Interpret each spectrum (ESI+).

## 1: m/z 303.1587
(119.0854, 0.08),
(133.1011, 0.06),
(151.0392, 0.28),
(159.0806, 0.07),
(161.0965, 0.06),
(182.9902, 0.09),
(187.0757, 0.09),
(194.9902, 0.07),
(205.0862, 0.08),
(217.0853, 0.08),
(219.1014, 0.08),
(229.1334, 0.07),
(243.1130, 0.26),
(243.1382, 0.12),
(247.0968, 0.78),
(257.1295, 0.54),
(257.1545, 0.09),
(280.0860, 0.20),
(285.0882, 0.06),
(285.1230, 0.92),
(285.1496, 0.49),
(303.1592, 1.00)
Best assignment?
By mass alone: 133.1011 C10H13+, 119.0854 C9H11+. No confident formula. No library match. RT 353 s.

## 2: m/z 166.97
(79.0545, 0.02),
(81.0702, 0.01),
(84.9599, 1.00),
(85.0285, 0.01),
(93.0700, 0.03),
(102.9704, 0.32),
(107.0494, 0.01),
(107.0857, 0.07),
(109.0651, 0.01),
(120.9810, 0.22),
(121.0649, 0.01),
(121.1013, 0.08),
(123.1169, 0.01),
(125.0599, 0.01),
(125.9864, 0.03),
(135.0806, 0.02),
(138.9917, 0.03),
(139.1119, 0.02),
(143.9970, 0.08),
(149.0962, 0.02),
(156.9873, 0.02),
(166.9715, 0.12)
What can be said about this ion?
Likely inorganic or metal-containing ion. RT 367 s.

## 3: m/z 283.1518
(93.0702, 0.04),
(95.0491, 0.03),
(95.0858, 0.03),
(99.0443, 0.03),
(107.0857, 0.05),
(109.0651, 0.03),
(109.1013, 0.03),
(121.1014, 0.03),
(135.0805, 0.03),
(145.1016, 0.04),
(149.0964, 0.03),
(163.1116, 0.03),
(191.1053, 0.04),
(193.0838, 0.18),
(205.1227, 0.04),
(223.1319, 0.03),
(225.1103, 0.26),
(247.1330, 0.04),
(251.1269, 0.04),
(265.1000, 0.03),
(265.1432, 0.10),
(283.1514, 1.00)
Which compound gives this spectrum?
By mass alone: 145.1016 C11H13+, 121.1014 C9H13+, 109.1013 C8H13+, 107.0857 C8H11+, 99.0443 C5H7O2+, 95.0858 C7H11+, 93.0702 C7H9+. No confident formula. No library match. RT 362 s.

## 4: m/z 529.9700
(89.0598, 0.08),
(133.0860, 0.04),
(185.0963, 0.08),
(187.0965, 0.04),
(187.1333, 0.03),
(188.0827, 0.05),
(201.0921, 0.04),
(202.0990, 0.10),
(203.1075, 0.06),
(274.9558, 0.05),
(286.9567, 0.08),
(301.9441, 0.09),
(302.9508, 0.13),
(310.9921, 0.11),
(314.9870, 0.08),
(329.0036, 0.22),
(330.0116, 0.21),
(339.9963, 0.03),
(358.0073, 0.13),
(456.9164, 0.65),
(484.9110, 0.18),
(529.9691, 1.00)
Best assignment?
By mass alone: 133.0860 C6H13O3+, 89.0598 C4H9O2+. No confident formula. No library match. RT 368 s.

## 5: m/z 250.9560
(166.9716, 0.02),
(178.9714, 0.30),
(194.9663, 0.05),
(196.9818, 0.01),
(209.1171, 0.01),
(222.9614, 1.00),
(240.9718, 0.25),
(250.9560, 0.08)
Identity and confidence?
Likely inorganic or metal-containing ion. RT 351 s.

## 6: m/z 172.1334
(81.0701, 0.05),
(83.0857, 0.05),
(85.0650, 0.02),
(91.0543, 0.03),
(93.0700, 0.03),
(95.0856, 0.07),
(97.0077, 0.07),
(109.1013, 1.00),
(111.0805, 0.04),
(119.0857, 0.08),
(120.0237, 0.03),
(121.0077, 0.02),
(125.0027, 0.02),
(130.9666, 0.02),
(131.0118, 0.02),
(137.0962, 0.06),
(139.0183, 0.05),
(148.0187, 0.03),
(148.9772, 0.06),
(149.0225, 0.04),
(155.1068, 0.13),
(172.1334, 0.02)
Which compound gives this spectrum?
By mass alone: 155.1068 C9H15O2+, 109.1013 C8H13+, 95.0856 C7H11+, 83.0857 C6H11+, 81.0701 C6H9+. No confident formula. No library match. RT 348 s.

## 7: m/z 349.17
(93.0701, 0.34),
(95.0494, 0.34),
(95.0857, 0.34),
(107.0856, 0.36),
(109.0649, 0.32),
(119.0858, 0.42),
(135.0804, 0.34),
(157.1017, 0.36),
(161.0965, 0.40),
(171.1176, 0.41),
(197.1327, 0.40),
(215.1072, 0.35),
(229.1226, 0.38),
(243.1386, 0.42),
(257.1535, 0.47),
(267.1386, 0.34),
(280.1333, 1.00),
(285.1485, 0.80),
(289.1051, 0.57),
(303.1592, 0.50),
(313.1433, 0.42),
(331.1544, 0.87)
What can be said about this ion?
By mass alone: 171.1176 C13H15+, 157.1017 C12H13+, 119.0858 C9H11+, 109.0649 C7H9O+, 107.0856 C8H11+, 95.0857 C7H11+, 95.0494 C6H7O+, 93.0701 C7H9+. No confident formula. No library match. RT 350 s.

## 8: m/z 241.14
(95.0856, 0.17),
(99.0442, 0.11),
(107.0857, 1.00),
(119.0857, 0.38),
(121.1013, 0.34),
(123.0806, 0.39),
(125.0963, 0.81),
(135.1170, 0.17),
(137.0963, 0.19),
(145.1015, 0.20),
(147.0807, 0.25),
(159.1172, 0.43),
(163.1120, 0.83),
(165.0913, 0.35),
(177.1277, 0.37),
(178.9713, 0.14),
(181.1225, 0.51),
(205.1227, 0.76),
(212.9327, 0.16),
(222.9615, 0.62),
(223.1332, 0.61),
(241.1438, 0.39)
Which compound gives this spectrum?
No confident formula. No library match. RT 336 s.

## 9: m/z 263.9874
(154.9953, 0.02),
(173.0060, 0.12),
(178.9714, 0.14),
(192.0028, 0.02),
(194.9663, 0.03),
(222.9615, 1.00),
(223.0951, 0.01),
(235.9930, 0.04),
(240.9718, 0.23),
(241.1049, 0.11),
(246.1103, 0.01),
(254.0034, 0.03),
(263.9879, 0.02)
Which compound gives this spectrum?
Likely inorganic or metal-containing ion. RT 362 s.

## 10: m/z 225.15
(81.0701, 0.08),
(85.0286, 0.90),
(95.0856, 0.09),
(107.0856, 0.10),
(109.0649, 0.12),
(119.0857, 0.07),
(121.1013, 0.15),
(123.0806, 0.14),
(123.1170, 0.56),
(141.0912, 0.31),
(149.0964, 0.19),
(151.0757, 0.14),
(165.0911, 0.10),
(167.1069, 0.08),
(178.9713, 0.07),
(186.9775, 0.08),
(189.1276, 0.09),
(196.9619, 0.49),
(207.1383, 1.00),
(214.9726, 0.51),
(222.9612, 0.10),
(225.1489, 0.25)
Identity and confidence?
By mass alone: 149.0964 C10H13O+, 141.0912 C8H13O2+, 123.1170 C9H15+, 123.0806 C8H11O+, 121.1013 C9H13+, 119.0857 C9H11+, 109.0649 C7H9O+, 107.0856 C8H11+, 95.0856 C7H11+, 85.0286 C4H5O2+, 81.0701 C6H9+. No confident formula. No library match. RT 355 s.

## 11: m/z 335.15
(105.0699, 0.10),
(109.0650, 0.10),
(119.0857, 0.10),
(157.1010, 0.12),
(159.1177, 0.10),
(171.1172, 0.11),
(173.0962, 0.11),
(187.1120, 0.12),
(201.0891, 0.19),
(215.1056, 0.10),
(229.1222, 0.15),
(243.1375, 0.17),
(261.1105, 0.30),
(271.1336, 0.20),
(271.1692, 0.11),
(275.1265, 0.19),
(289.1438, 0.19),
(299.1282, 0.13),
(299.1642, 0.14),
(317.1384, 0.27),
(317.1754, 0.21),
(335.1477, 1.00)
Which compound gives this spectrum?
By mass alone: 171.1172 C13H15+, 159.1177 C12H15+, 157.1010 C12H13+, 119.0857 C9H11+, 109.0650 C7H9O+, 105.0699 C8H9+. No confident formula. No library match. RT 341 s.

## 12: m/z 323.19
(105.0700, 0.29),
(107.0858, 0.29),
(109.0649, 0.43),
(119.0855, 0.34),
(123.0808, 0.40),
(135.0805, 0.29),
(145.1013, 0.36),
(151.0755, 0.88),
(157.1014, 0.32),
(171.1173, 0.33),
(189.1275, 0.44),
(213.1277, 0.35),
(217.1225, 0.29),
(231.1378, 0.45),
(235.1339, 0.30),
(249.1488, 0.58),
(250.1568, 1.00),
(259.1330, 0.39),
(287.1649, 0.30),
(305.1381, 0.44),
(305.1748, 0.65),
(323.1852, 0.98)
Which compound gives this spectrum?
By mass alone: 171.1173 C13H15+, 157.1014 C12H13+, 145.1013 C11H13+, 135.0805 C9H11O+, 123.0808 C8H11O+, 119.0855 C9H11+, 109.0649 C7H9O+, 107.0858 C8H11+, 105.0700 C8H9+. No confident formula. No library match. RT 361 s.

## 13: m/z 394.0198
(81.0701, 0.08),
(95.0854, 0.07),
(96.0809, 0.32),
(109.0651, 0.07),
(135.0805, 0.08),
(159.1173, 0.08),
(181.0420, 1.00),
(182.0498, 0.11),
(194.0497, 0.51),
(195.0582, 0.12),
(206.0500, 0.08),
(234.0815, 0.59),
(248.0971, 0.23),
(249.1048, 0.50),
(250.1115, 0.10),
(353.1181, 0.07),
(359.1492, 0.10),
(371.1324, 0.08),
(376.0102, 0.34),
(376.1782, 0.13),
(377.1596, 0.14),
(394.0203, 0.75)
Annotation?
By mass alone: 159.1173 C12H15+, 135.0805 C9H11O+, 109.0651 C7H9O+, 96.0809 C6H10N+, 95.0854 C7H11+, 81.0701 C6H9+. No confident formula. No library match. RT 365 s.

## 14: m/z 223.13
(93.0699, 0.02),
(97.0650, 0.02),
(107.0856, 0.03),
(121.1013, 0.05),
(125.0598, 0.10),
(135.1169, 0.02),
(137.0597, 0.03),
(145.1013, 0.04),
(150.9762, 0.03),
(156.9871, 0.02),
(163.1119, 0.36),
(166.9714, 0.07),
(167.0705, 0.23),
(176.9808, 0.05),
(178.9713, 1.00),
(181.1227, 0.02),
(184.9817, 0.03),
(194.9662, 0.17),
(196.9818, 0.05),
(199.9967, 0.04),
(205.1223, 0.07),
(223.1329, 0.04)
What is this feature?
No confident formula. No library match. RT 360 s.

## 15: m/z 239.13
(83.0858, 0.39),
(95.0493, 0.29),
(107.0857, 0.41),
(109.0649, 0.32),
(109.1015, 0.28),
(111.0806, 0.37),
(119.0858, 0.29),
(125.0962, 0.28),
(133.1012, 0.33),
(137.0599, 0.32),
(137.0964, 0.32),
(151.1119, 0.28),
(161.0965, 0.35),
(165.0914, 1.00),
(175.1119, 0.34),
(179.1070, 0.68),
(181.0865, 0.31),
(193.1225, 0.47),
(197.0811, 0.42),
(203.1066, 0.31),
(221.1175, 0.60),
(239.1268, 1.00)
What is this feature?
By mass alone: 137.0964 C9H13O+, 133.1012 C10H13+, 119.0858 C9H11+, 109.1015 C8H13+, 107.0857 C8H11+, 83.0858 C6H11+. No confident formula. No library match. RT 338 s.

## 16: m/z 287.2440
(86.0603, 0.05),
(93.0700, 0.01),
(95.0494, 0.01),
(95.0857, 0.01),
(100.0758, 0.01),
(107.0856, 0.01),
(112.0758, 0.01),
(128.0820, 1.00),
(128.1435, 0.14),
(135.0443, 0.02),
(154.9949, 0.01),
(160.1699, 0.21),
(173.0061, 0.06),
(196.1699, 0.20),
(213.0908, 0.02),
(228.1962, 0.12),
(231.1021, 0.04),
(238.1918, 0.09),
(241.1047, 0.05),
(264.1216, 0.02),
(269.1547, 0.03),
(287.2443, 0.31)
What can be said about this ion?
By mass alone: 160.1699 C9H22NO+, 128.1435 C8H18N+, 128.0820 C5H10N3O+, 86.0603 C4H8NO+. No confident formula. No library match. RT 354 s.

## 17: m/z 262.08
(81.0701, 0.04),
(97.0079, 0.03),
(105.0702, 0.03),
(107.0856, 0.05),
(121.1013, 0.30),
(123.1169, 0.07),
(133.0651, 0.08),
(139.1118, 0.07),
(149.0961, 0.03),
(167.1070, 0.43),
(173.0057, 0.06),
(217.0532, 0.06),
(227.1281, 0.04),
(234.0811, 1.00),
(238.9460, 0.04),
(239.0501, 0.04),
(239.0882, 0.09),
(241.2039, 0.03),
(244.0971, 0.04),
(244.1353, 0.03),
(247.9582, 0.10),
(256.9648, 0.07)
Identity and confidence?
Likely metal adduct ion. RT 369 s.

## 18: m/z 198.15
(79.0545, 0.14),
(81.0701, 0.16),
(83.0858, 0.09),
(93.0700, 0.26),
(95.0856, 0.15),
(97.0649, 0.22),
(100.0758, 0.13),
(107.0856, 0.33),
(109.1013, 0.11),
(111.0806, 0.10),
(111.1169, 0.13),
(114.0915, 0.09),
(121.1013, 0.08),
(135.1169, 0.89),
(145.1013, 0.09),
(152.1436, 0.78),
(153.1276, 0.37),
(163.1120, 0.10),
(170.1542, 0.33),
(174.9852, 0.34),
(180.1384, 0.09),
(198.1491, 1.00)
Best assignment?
By mass alone: 170.1542 C10H20NO+, 153.1276 C10H17O+, 152.1436 C10H18N+, 135.1169 C10H15+, 121.1013 C9H13+, 114.0915 C6H12NO+, 111.1169 C8H15+, 111.0806 C7H11O+, 109.1013 C8H13+, 107.0856 C8H11+, 100.0758 C5H10NO+, 97.0649 C6H9O+, 95.0856 C7H11+, 93.0700 C7H9+, 83.0858 C6H11+, 81.0701 C6H9+, 79.0545 C6H7+. No confident formula. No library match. RT 346 s.

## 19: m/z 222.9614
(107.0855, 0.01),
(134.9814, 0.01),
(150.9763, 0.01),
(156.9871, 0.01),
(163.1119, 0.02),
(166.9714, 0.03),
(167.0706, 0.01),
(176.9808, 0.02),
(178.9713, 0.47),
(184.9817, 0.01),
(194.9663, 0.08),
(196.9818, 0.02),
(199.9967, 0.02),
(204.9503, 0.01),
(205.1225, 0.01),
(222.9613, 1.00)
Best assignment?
Likely inorganic or metal-containing ion. RT 352 s.

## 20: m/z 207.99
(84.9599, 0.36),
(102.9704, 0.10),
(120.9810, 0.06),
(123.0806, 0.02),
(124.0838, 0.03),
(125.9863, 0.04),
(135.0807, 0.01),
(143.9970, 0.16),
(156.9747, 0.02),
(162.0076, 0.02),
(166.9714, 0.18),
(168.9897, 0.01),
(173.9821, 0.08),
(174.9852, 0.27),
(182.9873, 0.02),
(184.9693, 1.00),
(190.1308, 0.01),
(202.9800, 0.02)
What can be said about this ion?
Likely inorganic or metal-containing ion. RT 368 s.

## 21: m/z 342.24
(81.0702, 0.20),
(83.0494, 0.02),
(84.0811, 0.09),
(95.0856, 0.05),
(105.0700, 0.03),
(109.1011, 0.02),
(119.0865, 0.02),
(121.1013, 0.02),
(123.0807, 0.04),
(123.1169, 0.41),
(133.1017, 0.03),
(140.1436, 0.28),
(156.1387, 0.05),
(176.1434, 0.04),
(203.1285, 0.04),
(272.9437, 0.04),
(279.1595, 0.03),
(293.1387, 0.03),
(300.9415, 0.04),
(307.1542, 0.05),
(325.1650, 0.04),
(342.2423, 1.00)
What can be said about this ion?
By mass alone: 156.1387 C9H18NO+, 140.1436 C9H18N+, 133.1017 C10H13+, 123.1169 C9H15+, 123.0807 C8H11O+, 105.0700 C8H9+, 95.0856 C7H11+, 84.0811 C5H10N+, 81.0702 C6H9+. Commonly read as 84.0811 (lysine or pipecolate immonium), though other structures fit. No confident formula. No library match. RT 360 s.

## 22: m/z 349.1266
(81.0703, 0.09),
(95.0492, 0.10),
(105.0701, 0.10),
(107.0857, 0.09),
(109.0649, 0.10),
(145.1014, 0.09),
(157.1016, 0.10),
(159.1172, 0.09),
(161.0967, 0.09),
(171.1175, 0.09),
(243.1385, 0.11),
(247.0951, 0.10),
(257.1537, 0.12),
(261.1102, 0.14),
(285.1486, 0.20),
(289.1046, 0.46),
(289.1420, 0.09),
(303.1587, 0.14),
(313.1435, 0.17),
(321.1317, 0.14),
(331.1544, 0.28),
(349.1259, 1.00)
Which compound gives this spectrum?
By mass alone: 171.1175 C13H15+, 159.1172 C12H15+, 157.1016 C12H13+, 145.1014 C11H13+, 109.0649 C7H9O+, 107.0857 C8H11+, 105.0701 C8H9+, 95.0492 C6H7O+, 81.0703 C6H9+. No confident formula. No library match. RT 354 s.

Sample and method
Species named by the depositors: Pseudonitzschia
Acquired on: Q-Exactive
Study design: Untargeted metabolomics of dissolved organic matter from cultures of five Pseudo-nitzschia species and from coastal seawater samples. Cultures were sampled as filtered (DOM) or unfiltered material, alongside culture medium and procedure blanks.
Extract: unfiltered
Material: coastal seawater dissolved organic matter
Setting: coastal seawater site
Study: Pseudonitzschia Metabolomes
Repository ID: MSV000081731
